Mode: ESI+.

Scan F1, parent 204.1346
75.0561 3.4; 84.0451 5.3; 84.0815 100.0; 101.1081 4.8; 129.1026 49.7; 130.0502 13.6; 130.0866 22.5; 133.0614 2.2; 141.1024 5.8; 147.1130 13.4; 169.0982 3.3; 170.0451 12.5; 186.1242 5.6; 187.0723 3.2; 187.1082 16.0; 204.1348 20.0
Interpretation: Neutral losses: NH3 to 187.1082, C2H5NO2 to 129.1026. Fragments: 129.1026 C6H13N2O+, 84.0815 C5H10N+. [M+H]+ of C8H17N3O3; a weak lead is GK dipeptide, NCCCCC(NC(=O)CN)C(=O)O or something close to it. Likely class: Carboxylic acids and derivatives. Retention time: 0.5 min.
Ranked candidates for C8H17N3O3 [M+H]+: GK dipeptide, NCCCCC(NC(=O)CN)C(=O)O 0.50 | lysylglycine, NCCCCC(N)C(=O)NCC(=O)O 0.10 | other 0.40

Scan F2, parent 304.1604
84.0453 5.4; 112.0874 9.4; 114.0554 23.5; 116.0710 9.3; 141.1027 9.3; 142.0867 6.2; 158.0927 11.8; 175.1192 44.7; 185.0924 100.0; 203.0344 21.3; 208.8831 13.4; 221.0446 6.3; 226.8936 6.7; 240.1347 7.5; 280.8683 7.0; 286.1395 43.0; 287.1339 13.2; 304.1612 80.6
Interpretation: Neutral losses: NH3 to 287.1339, C5H7NO3 to 175.1192. Small ions: 158.0927 C6H12N3O2+, 141.1027 C7H13N2O+, 112.0874 C5H10N3+, 84.0453 C4H6NO+. No formula scored well. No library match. Retention time: 0.6 min.

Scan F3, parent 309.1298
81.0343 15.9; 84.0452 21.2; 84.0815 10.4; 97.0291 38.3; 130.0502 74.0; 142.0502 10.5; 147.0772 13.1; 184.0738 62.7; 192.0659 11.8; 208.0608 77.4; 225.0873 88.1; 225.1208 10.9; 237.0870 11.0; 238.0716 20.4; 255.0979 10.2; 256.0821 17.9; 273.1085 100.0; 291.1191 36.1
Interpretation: Neutral losses: H2O to 291.1191, 2 H2O to 273.1085, 3 H2O to 255.0979, C6H10O5 to 147.0772. Small ions: 147.0772 C5H11N2O3+, 142.0502 C6H8NO3+, 130.0502 C5H8NO3+, 97.0291 C5H5O2+, 84.0815 C5H10N+, 84.0452 C4H6NO+, 81.0343 C5H5O+. No formula scored well. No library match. Retention time: 0.6 min.

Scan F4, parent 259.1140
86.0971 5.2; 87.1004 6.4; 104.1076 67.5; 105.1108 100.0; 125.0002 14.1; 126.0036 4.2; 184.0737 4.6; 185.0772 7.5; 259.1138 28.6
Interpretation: Composition C8H21NO6P+; not identified further. What was isolated is the M+1 isotope of that ion. Retention time: 0.6 min.

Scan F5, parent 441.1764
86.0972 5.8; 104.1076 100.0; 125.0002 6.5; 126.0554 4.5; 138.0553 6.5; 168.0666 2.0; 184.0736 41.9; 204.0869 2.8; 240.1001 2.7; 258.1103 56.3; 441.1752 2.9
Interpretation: Small ions: 138.0553 C7H8NO2+, 104.1076 C5H14NO+, 86.0972 C5H12N+. No formula scored well. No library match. Retention time: 0.6 min.

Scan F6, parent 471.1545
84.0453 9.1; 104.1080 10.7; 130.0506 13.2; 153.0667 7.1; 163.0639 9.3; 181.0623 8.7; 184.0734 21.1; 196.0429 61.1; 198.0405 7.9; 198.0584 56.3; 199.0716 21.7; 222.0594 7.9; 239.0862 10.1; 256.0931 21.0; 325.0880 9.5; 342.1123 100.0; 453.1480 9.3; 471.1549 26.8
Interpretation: Neutral losses: C5H7NO3 to 342.1123. Peaks explained: 342.1123 C14H20N3O5S+, 199.0716 C8H11N2O4+, 198.0584 C9H12NO2S+, 196.0429 C9H10NO2S+. Ion formula probably C19H27N4O8S+. Retention time: 0.6 min.
Ranked candidates for C19H26N4O8S [M+H]+: COc1ccc(NC(C)=O)cc1SCC(NC(=O)CCC(N)C(=O)O)C(=O)NCC(=O)O (in silico) 0.12 | NC(CCC(=O)NC(CSc1ccc(CC(N)C(=O)O)cc1)C(=O)NCC(=O)O)C(=O)O 0.05 | other 0.83

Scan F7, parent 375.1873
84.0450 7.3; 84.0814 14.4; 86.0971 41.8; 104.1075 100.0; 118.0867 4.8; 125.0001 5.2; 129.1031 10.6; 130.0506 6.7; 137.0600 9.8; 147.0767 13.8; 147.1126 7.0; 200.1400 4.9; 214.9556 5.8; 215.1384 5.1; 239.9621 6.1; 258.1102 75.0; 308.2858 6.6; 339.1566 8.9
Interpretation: Small ions: 147.0767 C5H11N2O3+, 130.0506 C5H8NO3+, 129.1031 C6H13N2O+, 104.1075 C5H14NO+, 86.0971 C5H12N+, 84.0814 C5H10N+, 84.0450 C4H6NO+. No formula scored well. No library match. Retention time: 0.7 min.

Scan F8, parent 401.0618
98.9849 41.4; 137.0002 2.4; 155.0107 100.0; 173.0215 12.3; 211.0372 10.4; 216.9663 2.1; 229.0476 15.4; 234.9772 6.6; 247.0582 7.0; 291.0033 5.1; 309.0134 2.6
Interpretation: Main product ions: 229.0476 C6H14O7P+, 155.0107 C3H8O5P+, 98.9849 H4O4P+. [M+H]+ of C9H22O13P2; best candidate, uncertain: bis(glycerophospho)glycerol, O=P(O)(OCC(O)CO)OCC(O)COP(=O)(O)OCC(O)CO. Likely class: Organic phosphoric acids and derivatives. Retention time: 0.8 min.
Ranked candidates for C9H22O13P2 [M+H]+: bis(glycerophospho)glycerol, O=P(O)(OCC(O)CO)OCC(O)COP(=O)(O)OCC(O)CO 0.54 | O=P(O)(OCC(O)CO)OP(=O)(OCC(O)CO)OCC(O)CO 0.08 | other 0.38

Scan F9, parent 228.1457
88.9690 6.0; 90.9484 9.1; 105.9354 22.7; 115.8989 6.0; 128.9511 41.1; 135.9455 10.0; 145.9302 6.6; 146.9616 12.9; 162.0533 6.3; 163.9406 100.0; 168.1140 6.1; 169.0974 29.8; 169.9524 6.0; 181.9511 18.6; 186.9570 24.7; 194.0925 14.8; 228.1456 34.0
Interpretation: Ion formula probably C9H18N5O2+. This spectrum alone may not be enough to confirm it. Some main peaks are unassigned, so the spectrum may be mixed. Retention time: 0.9 min.

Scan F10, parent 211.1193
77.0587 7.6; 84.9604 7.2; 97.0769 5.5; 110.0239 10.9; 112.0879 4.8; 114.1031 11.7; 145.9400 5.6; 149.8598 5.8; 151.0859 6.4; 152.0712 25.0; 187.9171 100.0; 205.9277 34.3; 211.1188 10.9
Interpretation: Composition C9H15N4O2+; not identified further. Another ion of the same compound would help confirm this. Some main peaks are unassigned, so the spectrum may be mixed. Retention time: 0.9 min.

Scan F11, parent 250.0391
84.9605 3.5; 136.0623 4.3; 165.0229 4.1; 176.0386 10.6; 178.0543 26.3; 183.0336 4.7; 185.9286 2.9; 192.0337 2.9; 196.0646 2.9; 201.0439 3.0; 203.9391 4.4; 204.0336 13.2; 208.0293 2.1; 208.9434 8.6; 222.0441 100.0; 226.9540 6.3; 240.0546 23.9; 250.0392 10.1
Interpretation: Probably not a sample metabolite as such: calcium adduct ion, CaC10H12NO4+. Retention time: 1.1 min.

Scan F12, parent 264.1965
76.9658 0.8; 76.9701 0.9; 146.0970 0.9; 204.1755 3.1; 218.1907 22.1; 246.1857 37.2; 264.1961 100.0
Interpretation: Neutral losses: H2O to 246.1857, CH2O2 to 218.1907. Main product ions: 246.1857 C16H24NO+, 218.1907 C15H24N+, 204.1755 C14H22N+. [M+H]+ of C16H25NO2; a weak lead is 2-(heptylamino)-3-phenylpropanoic acid, CCCCCCCNC(Cc1ccccc1)C(=O)O or something close to it. Retention time: 3.5 min.
Ranked candidates for C16H25NO2 [M+H]+: 2-(heptylamino)-3-phenylpropanoic acid, CCCCCCCNC(Cc1ccccc1)C(=O)O 0.22 | CCCCCC(C)NC(Cc1ccccc1)C(=O)O 0.05 | other 0.73

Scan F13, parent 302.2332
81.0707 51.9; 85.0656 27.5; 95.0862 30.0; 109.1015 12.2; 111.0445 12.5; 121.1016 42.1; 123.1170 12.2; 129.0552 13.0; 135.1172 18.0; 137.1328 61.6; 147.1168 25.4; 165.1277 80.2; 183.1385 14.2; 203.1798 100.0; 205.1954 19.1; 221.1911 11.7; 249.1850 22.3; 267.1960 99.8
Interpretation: Neutral losses: H2O + NH3 to 267.1960. C16H32NO4+; most likely C16H28O4 as [M+NH4]+. No structure assigned. Retention time: 4.9 min.

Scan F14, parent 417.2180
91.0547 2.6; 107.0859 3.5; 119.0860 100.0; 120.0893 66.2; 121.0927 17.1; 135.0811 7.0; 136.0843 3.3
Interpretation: Candidate ion formulas, none certain: C26H29N2O3+, score 0.86. Top candidate: [M+H]+ of C26H28N2O3. If C26H29N2O3+: fragments: 135.0811 C9H11O+, 119.0860 C9H11+. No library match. Retention time: 5.3 min.

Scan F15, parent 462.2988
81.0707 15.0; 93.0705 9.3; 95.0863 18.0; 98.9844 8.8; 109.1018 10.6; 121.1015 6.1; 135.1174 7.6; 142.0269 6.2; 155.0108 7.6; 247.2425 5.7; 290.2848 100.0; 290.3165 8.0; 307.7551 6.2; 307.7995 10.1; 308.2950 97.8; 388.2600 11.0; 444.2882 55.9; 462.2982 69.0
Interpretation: Main product ions: 444.2882 C23H43NO5P+, 308.2950 C20H38NO+, 290.2848 C20H36N+. Likely the lipid LPE O-18:3 (C23H44NO6P, [M+H]+). Retention time: 5.7 min.

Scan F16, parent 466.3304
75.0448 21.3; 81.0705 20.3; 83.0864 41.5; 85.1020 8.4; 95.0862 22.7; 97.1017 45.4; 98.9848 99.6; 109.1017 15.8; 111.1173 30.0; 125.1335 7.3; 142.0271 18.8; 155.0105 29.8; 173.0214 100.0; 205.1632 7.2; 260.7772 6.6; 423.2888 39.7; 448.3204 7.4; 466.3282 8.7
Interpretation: Main product ions: 173.0214 C3H10O6P+, 98.9848 H4O4P+. C23H49NO6P+; most likely C23H48NO6P as [M+H]+. No structure assigned. Likely class: Glycerophospholipids. Retention time: 6.1 min.

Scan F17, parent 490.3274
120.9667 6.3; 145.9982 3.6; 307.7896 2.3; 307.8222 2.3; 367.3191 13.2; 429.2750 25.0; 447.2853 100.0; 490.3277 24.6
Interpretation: Likely the lipid LPE O-18:0 (C23H50NO6P, [M+Na]+). Retention time: 6.8 min.

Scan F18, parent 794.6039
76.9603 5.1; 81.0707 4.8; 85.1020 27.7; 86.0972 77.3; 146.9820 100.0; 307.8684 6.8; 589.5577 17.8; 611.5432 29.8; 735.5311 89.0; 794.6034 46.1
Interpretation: Neutral losses: C3H9N to 735.5311. Fragments: 735.5311 C41H77NaO7P+, 611.5432 C41H71O3+, 146.9820 C2H5NaO4P+, 86.0972 C5H12N+, 85.1020 C6H13+, 81.0707 C6H9+. C44H86NNaO7P+; most likely C44H86NO7P as [M+Na]+. No structure assigned. Likely class: Glycerophospholipids. Retention time: 9.3 min.

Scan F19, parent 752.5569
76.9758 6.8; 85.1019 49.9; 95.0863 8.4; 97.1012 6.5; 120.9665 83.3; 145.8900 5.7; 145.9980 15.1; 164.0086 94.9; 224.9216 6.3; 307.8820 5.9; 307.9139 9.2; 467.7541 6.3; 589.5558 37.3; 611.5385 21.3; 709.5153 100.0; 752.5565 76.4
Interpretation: Neutral losses: C2H8NO4P to 611.5385. Assigned ions: 709.5153 C39H75NaO7P+, 164.0086 C2H8NNaO4P+. C41H80NNaO7P+; most likely C41H80NO7P as [M+Na]+. No structure assigned. Likely class: Glycerophospholipids. Retention time: 9.9 min.

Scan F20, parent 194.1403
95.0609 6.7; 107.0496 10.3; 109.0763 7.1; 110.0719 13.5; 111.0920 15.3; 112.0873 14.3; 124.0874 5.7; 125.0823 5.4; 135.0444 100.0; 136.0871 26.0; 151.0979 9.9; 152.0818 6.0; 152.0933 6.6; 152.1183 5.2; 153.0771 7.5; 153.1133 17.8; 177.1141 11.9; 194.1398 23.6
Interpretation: Neutral losses: NH3 to 177.1141. Peaks explained: 153.1133 C7H13N4+, 151.0979 C7H11N4+, 136.0871 C7H10N3+, 112.0873 C5H10N3+, 111.0920 C6H11N2+, 110.0719 C5H8N3+. Ion formula probably C9H16N5+. Retention time: 10.5 min.

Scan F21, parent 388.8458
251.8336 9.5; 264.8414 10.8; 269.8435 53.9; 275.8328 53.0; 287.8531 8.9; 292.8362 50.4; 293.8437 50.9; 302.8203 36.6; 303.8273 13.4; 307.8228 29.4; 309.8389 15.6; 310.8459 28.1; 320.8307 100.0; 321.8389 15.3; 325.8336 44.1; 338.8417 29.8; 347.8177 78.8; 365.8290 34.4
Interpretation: Likely inorganic or metal-containing ion. Retention time: 14.3 min.

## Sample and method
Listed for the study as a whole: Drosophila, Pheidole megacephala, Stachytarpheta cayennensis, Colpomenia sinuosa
Instrument: Q Exactive
Latitude and longitude as deposited: 21.64 N, 158.06 W
Extract: methanol-water (4:1)
Material: insect
Method: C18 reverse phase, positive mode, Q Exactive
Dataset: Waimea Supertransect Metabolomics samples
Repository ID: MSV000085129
